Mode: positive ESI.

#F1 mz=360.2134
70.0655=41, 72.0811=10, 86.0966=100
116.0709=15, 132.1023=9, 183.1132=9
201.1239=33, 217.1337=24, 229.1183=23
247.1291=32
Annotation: Tentatively Leu-Asp-Ile, CCC(C)C(NC(=O)C(CC(=O)O)NC(=O)C(N)CC(C)C)C(=O)O or a related isomer (C16H29N3O6, [M+H]+). RT 141 s.
Fragment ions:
- 70.0655: C4H8N+
- 72.0811: C4H10N+
- 86.0966: C5H12N+
- 116.0709: C5H10NO2+
- 132.1023: C6H14NO2+
- 183.1132: C9H15N2O2+
- 201.1239: C9H17N2O3+
- 217.1337: C13H17N2O+
- 229.1183: C10H17N2O4+
- 247.1291: C10H19N2O5+
Candidates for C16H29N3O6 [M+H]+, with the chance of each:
- Ile-Asp-Ile, CCC(C)C(N)C(=O)NC(CC(=O)O)C(=O)NC(C(=O)O)C(C)CC, p=13%
- Leu-Asp-Ile, CCC(C)C(NC(=O)C(CC(=O)O)NC(=O)C(N)CC(C)C)C(=O)O, p=8%
- Ile-Asp-Leu, CCC(C)C(N)C(=O)NC(CC(=O)O)C(=O)NC(CC(C)C)C(=O)O, p=6%
- Leu-Asp-Leu, CC(C)CC(N)C(=O)NC(CC(=O)O)C(=O)NC(CC(C)C)C(=O)O, p=6%
- other, p=67%

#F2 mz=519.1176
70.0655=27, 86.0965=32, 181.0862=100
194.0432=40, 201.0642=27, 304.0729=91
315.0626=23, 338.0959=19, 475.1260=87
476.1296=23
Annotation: Ion C20H24N4NaO9S+, likely [M+Na]+ of C20H24N4O9S; structure open. Class: Carboxylic acids and derivatives. Another ion of the same compound would help confirm this. RT 155 s.
Fragment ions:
- 70.0655: C4H8N+
- 86.0965: C5H12N+
- 181.0862: C10H13O3+
- 194.0432: C7H9NNaO4+
- 201.0642: C9H10N2NaO2+
- 475.1260: C19H24N4NaO7S+ loss of CO2

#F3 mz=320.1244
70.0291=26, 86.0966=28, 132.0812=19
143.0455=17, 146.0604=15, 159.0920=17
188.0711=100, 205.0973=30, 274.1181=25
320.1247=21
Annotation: Tentatively NC(CC(=O)NC(Cc1c[nH]c2ccccc12)C(=O)O)C(=O)O or a related isomer (C15H17N3O5, [M+H]+). Class: Carboxylic acids and derivatives. RT 126 s.
Fragment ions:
- 70.0291: C3H4NO+
- 86.0966: C5H12N+
- 132.0812: C9H10N+
- 143.0455: C5H7N2O3+
- 146.0604: C9H8NO+
- 159.0920: C10H11N2+
- 188.0711: C11H10NO2+
- 205.0973: C11H13N2O2+
- 274.1181: C14H16N3O3+ loss of CH2O2
- 320.1247: C15H18N3O5+ (precursor)
Candidates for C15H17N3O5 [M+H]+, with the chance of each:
- NC(CC(=O)NC(Cc1c[nH]c2ccccc12)C(=O)O)C(=O)O, p=40%
- aspartyltryptophan, NC(CC(=O)O)C(=O)NC(Cc1c[nH]c2ccccc12)C(=O)O, p=21%
- other, p=39%

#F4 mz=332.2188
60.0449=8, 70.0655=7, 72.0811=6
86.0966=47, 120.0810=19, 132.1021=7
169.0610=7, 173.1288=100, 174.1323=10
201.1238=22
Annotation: Tentatively Ser-Ile-Leu, CCC(C)C(NC(=O)C(N)CO)C(=O)NC(CC(C)C)C(=O)O or a related isomer (C15H29N3O5, [M+H]+). Class: Carboxylic acids and derivatives. RT 147 s.
Fragment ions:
- 60.0449: C2H6NO+
- 70.0655: C4H8N+
- 72.0811: C4H10N+
- 86.0966: C5H12N+
- 120.0810: C8H10N+
- 132.1021: C6H14NO2+
- 169.0610: C7H9N2O3+
- 173.1288: C8H17N2O2+
- 201.1238: C9H17N2O3+
Candidates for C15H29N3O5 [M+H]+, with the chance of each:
- Ser-Ile-Ile, CCC(C)C(NC(=O)C(NC(=O)C(N)CO)C(C)CC)C(=O)O, p=16%
- Ser-Ile-Leu, CCC(C)C(NC(=O)C(N)CO)C(=O)NC(CC(C)C)C(=O)O, p=10%
- Ser-Leu-Leu, CC(C)CC(NC(=O)C(CC(C)C)NC(=O)C(N)CO)C(=O)O, p=4%
- Ser-Leu-Ile, CCC(C)C(NC(=O)C(CC(C)C)NC(=O)C(N)CO)C(=O)O, p=4%
- other, p=66%

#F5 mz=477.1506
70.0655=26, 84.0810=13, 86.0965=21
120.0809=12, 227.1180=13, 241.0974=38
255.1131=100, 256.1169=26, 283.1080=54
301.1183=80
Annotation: Ion C22H25N2O10+, likely [M+H]+ of C22H24N2O10; structure open. RT 150 s.
Fragment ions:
- 70.0655: C4H8N+
- 84.0810: C5H10N+
- 86.0965: C5H12N+
- 120.0809: C8H10N+
- 227.1180: C14H15N2O+
- 241.0974: C14H13N2O2+
- 255.1131: C15H15N2O2+
- 283.1080: C16H15N2O3+
- 301.1183: C16H17N2O4+

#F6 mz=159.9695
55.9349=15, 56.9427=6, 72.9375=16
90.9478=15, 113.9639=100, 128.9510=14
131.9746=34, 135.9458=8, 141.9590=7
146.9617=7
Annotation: Reads as inorganic or metal-containing ion. RT 123 s.

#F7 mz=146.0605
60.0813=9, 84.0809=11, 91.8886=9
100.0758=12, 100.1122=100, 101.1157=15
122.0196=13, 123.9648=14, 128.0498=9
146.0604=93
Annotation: The ion is C9H8NO+. A better scan would help confirm this. Some main peaks are unassigned, so the spectrum may be mixed. RT 145 s.

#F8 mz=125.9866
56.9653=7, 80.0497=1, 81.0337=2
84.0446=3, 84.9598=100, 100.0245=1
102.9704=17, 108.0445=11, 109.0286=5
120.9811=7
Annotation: Likely calcium adduct ion: CaC3H4NO2+. RT 119 s.

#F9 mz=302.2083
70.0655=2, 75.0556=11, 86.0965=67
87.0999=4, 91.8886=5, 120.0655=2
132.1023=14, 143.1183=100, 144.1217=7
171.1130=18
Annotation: Tentatively Gly-Leu-Ile, CCC(C)C(NC(=O)C(CC(C)C)NC(=O)CN)C(=O)O or a related isomer (C14H27N3O4, [M+H]+). RT 152 s.
Fragment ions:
- 75.0556: C2H7N2O+
- 86.0965: C5H12N+
- 132.1023: C6H14NO2+
- 143.1183: C7H15N2O+
- 171.1130: C8H15N2O2+
Candidates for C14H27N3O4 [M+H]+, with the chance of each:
- Gly-Ile-Ile, CCC(C)C(NC(=O)C(NC(=O)CN)C(C)CC)C(=O)O, p=17%
- Gly-Leu-Ile, CCC(C)C(NC(=O)C(CC(C)C)NC(=O)CN)C(=O)O, p=5%
- Gly-Ile-Leu, CCC(C)C(NC(=O)CN)C(=O)NC(CC(C)C)C(=O)O, p=4%
- other, p=74%

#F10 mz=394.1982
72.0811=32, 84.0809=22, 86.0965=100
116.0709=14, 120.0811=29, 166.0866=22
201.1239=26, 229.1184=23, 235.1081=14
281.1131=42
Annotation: Ion C19H28N3O6+, likely [M+H]+ of C19H27N3O6; structure open. RT 149 s.
Fragment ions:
- 72.0811: C4H10N+
- 84.0809: C5H10N+
- 86.0965: C5H12N+
- 116.0709: C5H10NO2+
- 120.0811: C8H10N+
- 166.0866: C9H12NO2+
- 201.1239: C9H17N2O3+
- 229.1184: C10H17N2O4+
- 235.1081: C12H15N2O3+
- 281.1131: C13H17N2O5+
Candidates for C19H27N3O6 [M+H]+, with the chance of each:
- Ile-Asp-Phe, CCC(C)C(N)C(=O)NC(CC(=O)O)C(=O)NC(Cc1ccccc1)C(=O)O, p=16%
- other, p=84%

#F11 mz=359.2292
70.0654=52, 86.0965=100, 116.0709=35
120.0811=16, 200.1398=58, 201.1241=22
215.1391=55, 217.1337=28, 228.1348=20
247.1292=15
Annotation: Tentatively Asn-Leu-Ile, CCC(C)C(NC(=O)C(CC(C)C)NC(=O)C(N)CC(N)=O)C(=O)O or a related isomer (C16H30N4O5, [M+H]+). Class: Polypeptides. RT 150 s.
Fragment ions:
- 70.0654: C4H8N+
- 86.0965: C5H12N+
- 116.0709: C5H10NO2+
- 120.0811: C8H10N+
- 200.1398: C9H18N3O2+
- 201.1241: C9H17N2O3+
- 215.1391: C10H19N2O3+
- 217.1337: C13H17N2O+
- 228.1348: C10H18N3O3+
- 247.1292: C10H19N2O5+

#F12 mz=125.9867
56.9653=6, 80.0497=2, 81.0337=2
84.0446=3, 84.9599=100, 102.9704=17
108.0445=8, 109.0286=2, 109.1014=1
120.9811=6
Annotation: Likely calcium adduct ion: CaC3H4NO2+. RT 152 s.

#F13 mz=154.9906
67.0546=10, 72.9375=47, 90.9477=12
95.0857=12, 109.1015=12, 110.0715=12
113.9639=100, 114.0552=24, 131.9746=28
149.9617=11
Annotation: Likely iron adduct ion: FeC4H7N2O+. RT 149 s.

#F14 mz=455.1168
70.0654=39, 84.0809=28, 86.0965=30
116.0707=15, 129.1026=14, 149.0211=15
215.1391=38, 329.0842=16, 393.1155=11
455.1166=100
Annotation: Low-mass fragments fit 129.1026 C6H13N2O+, 116.0707 C5H10NO2+, 86.0965 C5H12N+, 84.0809 C5H10N+, 70.0654 C4H8N+. Tentative formulas, best first: C14H24N4O11P+ 0.11. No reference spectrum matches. RT 137 s.

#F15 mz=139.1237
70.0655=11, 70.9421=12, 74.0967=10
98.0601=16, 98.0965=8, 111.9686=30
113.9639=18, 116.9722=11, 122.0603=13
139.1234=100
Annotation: Best ion formula, uncertain: C8H15N2+. The call may need more than this one scan. RT 144 s.

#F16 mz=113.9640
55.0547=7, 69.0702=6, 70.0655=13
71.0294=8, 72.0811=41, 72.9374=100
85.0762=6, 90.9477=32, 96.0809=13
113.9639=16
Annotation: Likely iron adduct ion: FeC2H4NO+. A better scan would help confirm this. RT 126 s.

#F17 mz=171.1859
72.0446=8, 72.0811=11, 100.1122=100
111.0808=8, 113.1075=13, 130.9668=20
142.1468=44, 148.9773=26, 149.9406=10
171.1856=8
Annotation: Ion C10H23N2+, likely [M+H]+ of C10H22N2; structure open. RT 142 s.
Fragment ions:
- 72.0811: C4H10N+ loss of C6H13N
- 100.1122: C6H14N+ loss of C4H9N
- 113.1075: C6H13N2+ loss of C4H10
- 171.1856: C10H23N2+ (precursor)
Candidates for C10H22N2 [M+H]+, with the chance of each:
- N,N,N',N'-tetraethylethene-1,2-diamine, CCN(C=CN(CC)CC)CC, p=17%
- other, p=83%

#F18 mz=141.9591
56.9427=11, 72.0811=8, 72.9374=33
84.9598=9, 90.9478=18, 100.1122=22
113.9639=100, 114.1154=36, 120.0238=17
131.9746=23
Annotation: Reads as inorganic or metal-containing ion. RT 133 s.

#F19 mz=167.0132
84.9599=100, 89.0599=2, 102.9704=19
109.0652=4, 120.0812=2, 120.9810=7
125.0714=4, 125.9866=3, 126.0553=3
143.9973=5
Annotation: Reads as inorganic or metal-containing ion. RT 141 s.

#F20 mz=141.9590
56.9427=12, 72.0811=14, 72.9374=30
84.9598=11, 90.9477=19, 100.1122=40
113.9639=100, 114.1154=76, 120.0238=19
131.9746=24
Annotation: Reads as inorganic or metal-containing ion. RT 155 s.

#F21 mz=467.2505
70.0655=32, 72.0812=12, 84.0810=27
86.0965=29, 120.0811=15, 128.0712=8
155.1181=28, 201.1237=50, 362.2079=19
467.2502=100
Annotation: Best ion formula, uncertain: C22H35N4O7+. A better scan would help confirm this. RT 132 s.
Fragment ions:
- 70.0655: C4H8N+
- 72.0812: C4H10N+
- 84.0810: C5H10N+
- 86.0965: C5H12N+
- 120.0811: C8H10N+
- 128.0712: C6H10NO2+
- 155.1181: C8H15N2O+
- 201.1237: C9H17N2O3+
- 362.2079: C19H28N3O4+
- 467.2502: C22H35N4O7+ (precursor)

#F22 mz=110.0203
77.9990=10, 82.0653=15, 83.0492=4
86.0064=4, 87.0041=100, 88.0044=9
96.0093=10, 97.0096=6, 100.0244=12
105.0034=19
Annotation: Likely magnesium adduct ion: MgC2H4N3O+. RT 137 s.

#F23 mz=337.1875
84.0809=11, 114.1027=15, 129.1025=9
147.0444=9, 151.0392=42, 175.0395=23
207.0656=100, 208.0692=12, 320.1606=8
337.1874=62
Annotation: [M+H]+ of C16H24N4O4; probably Sinapoylagmatine, COc1cc(C=CC(=O)NCCCCN=C(N)N)cc(OC)c1O or a near isomer. RT 146 s.
Fragment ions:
- 84.0809: C5H10N+
- 114.1027: C5H12N3+
- 129.1025: C6H13N2O+
- 147.0444: C9H7O2+
- 151.0392: C8H7O3+
- 175.0395: C10H7O3+
- 207.0656: C11H11O4+
- 320.1606: C16H22N3O4+ loss of NH3
- 337.1874: C16H25N4O4+ (precursor)
Candidates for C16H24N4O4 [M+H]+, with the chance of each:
- Sinapoylagmatine, COc1cc(C=CC(=O)NCCCCN=C(N)N)cc(OC)c1O, p=42%
- other, p=58%

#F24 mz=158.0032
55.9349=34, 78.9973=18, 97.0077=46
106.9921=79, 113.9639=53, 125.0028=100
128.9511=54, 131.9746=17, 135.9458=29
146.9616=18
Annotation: Likely iron adduct ion: FeC5H10O2+. A better scan would help confirm this. RT 136 s.

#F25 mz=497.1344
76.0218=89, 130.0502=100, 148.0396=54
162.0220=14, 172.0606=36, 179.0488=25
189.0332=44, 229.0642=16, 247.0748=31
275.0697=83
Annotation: Ion C20H25N4O9S+, likely [M+H]+ of C20H24N4O9S; structure open. Class: Carboxylic acids and derivatives. RT 154 s.
Fragment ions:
- 76.0218: C2H6NS+
- 130.0502: C5H8NO3+
- 148.0396: C8H6NO2+
- 162.0220: C5H8NO3S+
- 172.0606: C7H10NO4+

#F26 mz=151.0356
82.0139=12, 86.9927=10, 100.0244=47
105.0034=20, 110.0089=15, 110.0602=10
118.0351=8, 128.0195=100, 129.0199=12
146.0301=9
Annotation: Likely magnesium adduct ion: MgC5H7N2O2+. RT 136 s.

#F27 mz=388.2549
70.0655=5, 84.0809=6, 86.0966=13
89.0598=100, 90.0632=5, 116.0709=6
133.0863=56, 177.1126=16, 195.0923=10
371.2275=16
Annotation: [M+NH4]+ of C16H34O9, probably Octaethylene glycol, OCCOCCOCCOCCOCCOCCOCCOCCO. Class: Organooxygen compounds. RT 143 s.
Fragment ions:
- 89.0598: C4H9O2+ from *CCOCCO
- 133.0863: C6H13O3+ from *CCOCCOCCO
- 177.1126: C8H17O4+ from *CCOCCOCCOCCO
- 371.2275: C16H35O9+ loss of NH3
Candidates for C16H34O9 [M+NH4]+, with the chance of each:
- Octaethylene glycol, OCCOCCOCCOCCOCCOCCOCCOCCO, p=88%
- other, p=12%

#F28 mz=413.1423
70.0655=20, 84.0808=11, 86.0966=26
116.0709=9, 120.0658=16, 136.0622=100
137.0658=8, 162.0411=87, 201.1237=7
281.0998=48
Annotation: [M+H]+ of C15H20N6O8, probably N6-Threonylcarbamoyladenosine, CC(O)C(NC(=O)Nc1ncnc2c1ncn2C1OC(CO)C(O)C1O)C(=O)O. Class: Purine nucleosides. RT 127 s.
Fragment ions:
- 70.0655: C4H8N+
- 84.0808: C5H10N+
- 86.0966: C5H12N+
- 116.0709: C5H10NO2+
- 120.0658: C4H10NO3+ from *NC(C(=O)O)C(C)O
- 136.0622: C5H6N5+ protonated adenine
- 162.0411: C6H4N5O+
- 201.1237: C9H17N2O3+
- 281.0998: C10H13N6O4+ from *n1cnc2c(NC(=O)NC(C(=O)O)C(C)O)ncnc21
Candidates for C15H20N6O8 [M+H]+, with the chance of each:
- N6-Threonylcarbamoyladenosine, CC(O)C(NC(=O)Nc1ncnc2c1ncn2C1OC(CO)C(O)C1O)C(=O)O, p=72%
- other, p=28%

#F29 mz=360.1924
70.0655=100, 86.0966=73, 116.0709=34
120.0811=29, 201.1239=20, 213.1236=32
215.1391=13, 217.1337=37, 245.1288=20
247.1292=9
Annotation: [M+H]+ of C19H25N3O4; probably Phe-Pro-Pro, NC(Cc1ccccc1)C(=O)N1CCCC1C(=O)N1CCCC1C(=O)O or a near isomer. Class: Polypeptides. RT 153 s.
Fragment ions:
- 70.0655: C4H8N+
- 86.0966: C5H12N+
- 116.0709: C5H10NO2+
- 120.0811: C8H10N+
- 201.1239: C9H17N2O3+
- 213.1236: C10H17N2O3+
- 215.1391: C10H19N2O3+
- 217.1337: C13H17N2O+
- 245.1288: C14H17N2O2+
Candidates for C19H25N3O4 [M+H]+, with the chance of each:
- Phe-Pro-Pro, NC(Cc1ccccc1)C(=O)N1CCCC1C(=O)N1CCCC1C(=O)O, p=75%
- other, p=25%

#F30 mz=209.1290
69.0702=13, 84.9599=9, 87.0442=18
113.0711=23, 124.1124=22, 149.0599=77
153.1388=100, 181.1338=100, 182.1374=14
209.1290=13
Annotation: Best ion formula, uncertain: C11H17N2O2+. RT 138 s.
Fragment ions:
- 69.0702: C5H9+
- 87.0442: C4H7O2+
- 113.0711: C5H9N2O+ loss of C6H8O
- 124.1124: C8H14N+ loss of C3H3NO2
- 149.0599: C9H9O2+ loss of C2H8N2
- 153.1388: C9H17N2+ loss of C2O2
- 181.1338: C10H17N2O+ loss of CO
- 209.1290: C11H17N2O2+ (precursor)

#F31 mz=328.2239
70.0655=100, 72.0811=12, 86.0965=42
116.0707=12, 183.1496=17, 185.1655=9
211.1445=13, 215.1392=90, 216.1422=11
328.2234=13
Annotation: Tentatively CCC(C)C(NC(=O)C1CCCN1C(=O)C(N)C(C)C)C(=O)O or a related isomer (C16H29N3O4, [M+H]+). RT 138 s.
Fragment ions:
- 70.0655: C4H8N+
- 72.0811: C4H10N+
- 86.0965: C5H12N+
- 116.0707: C5H10NO2+
- 183.1496: C10H19N2O+
- 185.1655: C10H21N2O+
- 211.1445: C11H19N2O2+
- 215.1392: C10H19N2O3+
- 328.2234: C16H30N3O4+ (precursor)
Candidates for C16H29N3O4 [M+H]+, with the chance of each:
- Ile-Pro-Val, CCC(C)C(N)C(=O)N1CCCC1C(=O)NC(C(=O)O)C(C)C, p=28%
- Leu-Pro-Val, CC(C)CC(N)C(=O)N1CCCC1C(=O)NC(C(=O)O)C(C)C, p=10%
- CCC(C)C(NC(=O)C1CCCN1C(=O)C(N)C(C)C)C(=O)O, p=3%
- other, p=59%

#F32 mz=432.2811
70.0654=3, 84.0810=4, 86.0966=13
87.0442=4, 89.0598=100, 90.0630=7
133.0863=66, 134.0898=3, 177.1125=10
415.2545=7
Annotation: [M+NH4]+ of C18H38O10, probably Nonaethylene glycol, OCCOCCOCCOCCOCCOCCOCCOCCOCCO. Class: Organooxygen compounds. RT 149 s.
Fragment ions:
- 89.0598: C4H9O2+ from *CCOCCO
- 133.0863: C6H13O3+ from *CCOCCOCCO
- 177.1125: C8H17O4+ from *CCOCCOCCOCCO
- 415.2545: C18H39O10+ loss of NH3
Candidates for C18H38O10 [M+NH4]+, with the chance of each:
- Nonaethylene glycol, OCCOCCOCCOCCOCCOCCOCCOCCOCCO, p=86%
- other, p=14%

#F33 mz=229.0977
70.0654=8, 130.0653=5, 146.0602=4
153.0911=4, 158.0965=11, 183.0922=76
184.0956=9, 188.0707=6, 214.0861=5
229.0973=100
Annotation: [M+H]+ of C13H12N2O2; best candidate, uncertain: CC1=NC(C(=O)O)Cc2c1[nH]c1ccccc21. RT 138 s.
Fragment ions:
- 70.0654: C4H8N+
- 130.0653: C9H8N+ loss of C4H5NO2
- 146.0602: C9H8NO+ loss of C4H5NO
- 158.0965: C11H12N+ loss of C2HNO2
- 183.0922: C12H11N2+ loss of CH2O2
- 188.0707: C11H10NO2+ loss of C2H3N
- 229.0973: C13H13N2O2+ (precursor)
Candidates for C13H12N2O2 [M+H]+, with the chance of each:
- CC1=NC(C(=O)O)Cc2c1[nH]c1ccccc21, p=53%
- other, p=47%

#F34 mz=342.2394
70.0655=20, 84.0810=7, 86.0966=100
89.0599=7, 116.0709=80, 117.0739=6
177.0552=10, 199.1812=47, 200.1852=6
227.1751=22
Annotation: Tentatively Ile-Ile-Pro, CCC(C)C(N)C(=O)NC(C(=O)N1CCCC1C(=O)O)C(C)CC or a related isomer (C17H31N3O4, [M+H]+). Class: Carboxylic acids and derivatives. RT 142 s.
Fragment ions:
- 70.0655: C4H8N+
- 84.0810: C5H10N+
- 86.0966: C5H12N+
- 116.0709: C5H10NO2+
- 177.0552: C10H9O3+
- 199.1812: C11H23N2O+
- 227.1751: C12H23N2O2+
Candidates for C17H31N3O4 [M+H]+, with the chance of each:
- Ile-Ile-Pro, CCC(C)C(N)C(=O)NC(C(=O)N1CCCC1C(=O)O)C(C)CC, p=25%
- Ile-Leu-Pro, CCC(C)C(N)C(=O)NC(CC(C)C)C(=O)N1CCCC1C(=O)O, p=8%
- Leu-Ile-Pro, CCC(C)C(NC(=O)C(N)CC(C)C)C(=O)N1CCCC1C(=O)O, p=5%
- Leu-Leu-Pro, CC(C)CC(N)C(=O)NC(CC(C)C)C(=O)N1CCCC1C(=O)O, p=5%
- other, p=57%

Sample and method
Species: Mus musculus
MS platform: Q Exactive
Sample metadata: material: feces; treatment: mono-colonized with Clostridium sordelli
Title: Mono-Colonized GF Reporter Mice
Accession: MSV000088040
